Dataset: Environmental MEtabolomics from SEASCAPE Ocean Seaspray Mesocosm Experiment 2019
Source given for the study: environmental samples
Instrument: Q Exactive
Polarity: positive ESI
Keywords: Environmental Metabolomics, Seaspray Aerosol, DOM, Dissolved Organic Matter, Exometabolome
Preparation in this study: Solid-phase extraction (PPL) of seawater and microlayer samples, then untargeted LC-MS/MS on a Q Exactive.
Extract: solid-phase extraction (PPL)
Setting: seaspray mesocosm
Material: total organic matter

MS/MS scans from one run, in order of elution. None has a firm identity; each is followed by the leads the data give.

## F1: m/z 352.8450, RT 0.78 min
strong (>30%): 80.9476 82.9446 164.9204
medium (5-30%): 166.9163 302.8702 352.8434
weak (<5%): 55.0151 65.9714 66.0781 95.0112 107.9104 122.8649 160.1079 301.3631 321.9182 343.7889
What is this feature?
Likely inorganic or metal-containing ion.

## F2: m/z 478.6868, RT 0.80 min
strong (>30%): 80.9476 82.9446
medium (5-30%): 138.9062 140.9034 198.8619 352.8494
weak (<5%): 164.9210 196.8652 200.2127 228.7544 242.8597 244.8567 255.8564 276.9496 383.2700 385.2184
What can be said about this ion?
Likely inorganic or metal-containing ion.

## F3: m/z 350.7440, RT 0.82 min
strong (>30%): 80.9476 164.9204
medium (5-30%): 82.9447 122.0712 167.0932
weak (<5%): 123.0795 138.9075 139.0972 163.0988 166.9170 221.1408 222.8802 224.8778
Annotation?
Likely inorganic or metal-containing ion.

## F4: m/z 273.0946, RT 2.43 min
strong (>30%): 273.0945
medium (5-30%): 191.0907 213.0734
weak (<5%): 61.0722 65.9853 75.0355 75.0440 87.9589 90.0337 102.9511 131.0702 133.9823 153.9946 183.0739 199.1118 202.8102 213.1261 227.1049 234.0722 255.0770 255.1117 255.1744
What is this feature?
Mass differences fit C2H4O2 to 213.0734. By mass alone: 131.0702 C6H11O3+, 90.0337 C6H4N+, 75.0440 C3H7O2+. Formula candidates: C16H17O2S+ 0.11.

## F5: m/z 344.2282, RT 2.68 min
strong (>30%): 89.0594 [C4H9O2+] 122.0712 133.0859 [C6H13O3+]
medium (5-30%): 87.0439 [C4H7O2+] 107.0702 [C4H11O3+] 162.0135 177.1120 [C8H17O4+] 283.0797 301.0901 344.2245 [C14H34NO8+ precursor]
weak (<5%): 68.9411 115.9668 140.0821 160.1544 165.9035 189.1250 239.0469 245.2099 283.2888 293.3339 316.1531 331.2997
What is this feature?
Likely heptaethylene glycol, OCCOCCOCCOCCOCCOCCOCCO (C14H30O8, [M+NH4]+). Class: Organooxygen compounds. This scan alone may not settle the call.
Ranked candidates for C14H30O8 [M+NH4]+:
  heptaethylene glycol, OCCOCCOCCOCCOCCOCCOCCO (88%)
  not listed (12%)

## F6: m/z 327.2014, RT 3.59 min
strong (>30%): 89.0595 [C4H9O2+] 133.0859 [C6H13O3+]
medium (5-30%): 107.0702 [C4H11O3+] 233.0363
weak (<5%): 87.0440 153.0700 177.1123 [C8H17O4+] 251.0465
What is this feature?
[M+H]+ of C14H30O8; best candidate, uncertain: heptaethylene glycol, OCCOCCOCCOCCOCCOCCOCCO. Class: Organooxygen compounds.
Ranked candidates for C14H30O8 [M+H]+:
  heptaethylene glycol, OCCOCCOCCOCCOCCOCCOCCO (57%)
  not listed (43%)

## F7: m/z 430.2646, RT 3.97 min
strong (>30%): 87.0438 [C4H7O2+] 89.0595 [C4H9O2+] 103.0387 [C4H7O3+] 133.0857 [C6H13O3+]
medium (5-30%): 107.0708 [C4H11O3+] 122.0714 131.0701 [C6H11O3+] 147.0657 [C6H11O4+] 163.0981 175.0969 [C8H15O4+] 177.1122 [C8H17O4+]
weak (<5%): 59.0491 103.0756 [C5H11O2+] 112.0748 121.0859 123.0797 [C8H11O+] 142.0171 169.9144 173.0811 217.8289 259.2280 386.3243
Which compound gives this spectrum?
[M+NH4]+ of C18H36O10; best candidate, uncertain: CCOC(=O)COCCOCCOCCOCCOCCOCCOCCO. Class: Carboxylic acids and derivatives.
Ranked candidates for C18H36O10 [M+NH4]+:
  CCOC(=O)COCCOCCOCCOCCOCCOCCOCCO (69%)
  COC(=O)CCOCCOCCOCCOCCOCCOCCOCCO (5%)
  not listed (26%)

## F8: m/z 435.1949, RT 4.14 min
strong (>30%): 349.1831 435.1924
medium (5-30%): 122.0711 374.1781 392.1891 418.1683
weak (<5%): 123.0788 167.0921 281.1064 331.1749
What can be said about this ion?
Mass differences fit NH3 to 418.1683, HNCO to 392.1891. By mass alone: 122.0711 C6H8N3+.

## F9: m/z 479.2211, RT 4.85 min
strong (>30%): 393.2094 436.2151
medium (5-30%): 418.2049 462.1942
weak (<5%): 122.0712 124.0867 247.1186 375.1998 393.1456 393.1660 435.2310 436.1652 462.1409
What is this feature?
Mass differences fit NH3 to 462.1942, HNCO to 436.2151.

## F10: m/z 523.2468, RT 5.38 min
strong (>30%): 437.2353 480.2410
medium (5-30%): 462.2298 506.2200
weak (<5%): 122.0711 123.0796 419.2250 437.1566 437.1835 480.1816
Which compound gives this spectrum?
Mass differences fit NH3 to 506.2200, HNCO to 480.2410. Formula candidates: C28H36N4O4P+ 0.16.

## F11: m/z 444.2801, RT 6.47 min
strong (>30%): 117.0546 [C5H9O3+]
medium (5-30%): 59.0490 [C3H7O+] 89.0596 [C4H9O2+] 122.0713 133.0859 [C6H13O3+] 161.0805 [C7H13O4+] 426.2378
weak (<5%): 87.0437 107.0700 110.0706 123.0787 124.0868 177.1124
What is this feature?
[M+NH4]+ of C19H38O10; best candidate, uncertain: CCOCCOCCOCCOCCOCCOCCOCCOCC(=O)OC. Class: Carboxylic acids and derivatives.
Ranked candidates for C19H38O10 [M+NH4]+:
  CCOCCOCCOCCOCCOCCOCCOCCOCC(=O)OC (52%)
  CCOC(=O)CCOCCOCCOCCOCCOCCOCCOCCO (4%)
  not listed (44%)

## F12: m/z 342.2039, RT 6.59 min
strong (>30%): 104.1068 [C5H14NO+] 184.0734 [C5H15NO4P+]
medium (5-30%): 86.0962 [C5H12N+] 124.9998 [C2H6O4P+] 176.1071 [C11H14NO+] 342.2061 [C14H33NO6P+ precursor]
weak (<5%): 75.0438
Annotation?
Ion C14H33NO6P+, likely [M+H]+ of C14H32NO6P; structure open. Class: Glycerophospholipids.
Ranked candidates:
  CCCCCCOCC(O)COP(=O)([O-])OCC[N+](C)(C)C as [M+H]+ (in silico) (14%)
  CCCOCC(COP(=O)(O)OCC[N+](C)(C)C)OCCC as [M+H]+ (5%)
  CCCCCCOC(CO)COP(=O)([O-])OCC[N+](C)(C)C as [M+H]+ (in silico) (3%)
  not listed (78%)

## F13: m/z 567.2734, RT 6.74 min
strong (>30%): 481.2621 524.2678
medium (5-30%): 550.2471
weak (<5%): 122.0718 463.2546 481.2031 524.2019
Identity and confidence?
Mass differences fit NH3 to 550.2471, HNCO to 524.2678.

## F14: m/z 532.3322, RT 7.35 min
strong (>30%): 117.0545 [C5H9O3+]
medium (5-30%): 59.0490 [C3H7O+] 87.0439 [C4H7O2+] 89.0595 [C4H9O2+] 122.0711 133.0860 [C6H13O3+] 182.1542 [C11H20NO+]
weak (<5%): 103.0393 107.0709 118.0584 123.0800 161.0809 [C7H13O4+] 281.1097
Annotation?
Ion C23H50NO12+, likely [M+NH4]+ of C23H46O12; structure open. Class: Carboxylic acids and derivatives.
Ranked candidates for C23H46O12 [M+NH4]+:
  CCOCCOCCOCCOCCOCCOCCOCCOCCOCCOCC(=O)OC (43%)
  not listed (57%)

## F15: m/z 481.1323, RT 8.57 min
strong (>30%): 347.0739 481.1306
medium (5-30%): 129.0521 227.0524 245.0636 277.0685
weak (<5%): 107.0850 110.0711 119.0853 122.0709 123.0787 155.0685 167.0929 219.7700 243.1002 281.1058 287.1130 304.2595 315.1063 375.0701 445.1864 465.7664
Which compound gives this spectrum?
By mass alone: 122.0709 C6H8N3+. Formula candidates: C19H25N6O5S2+ 0.18.
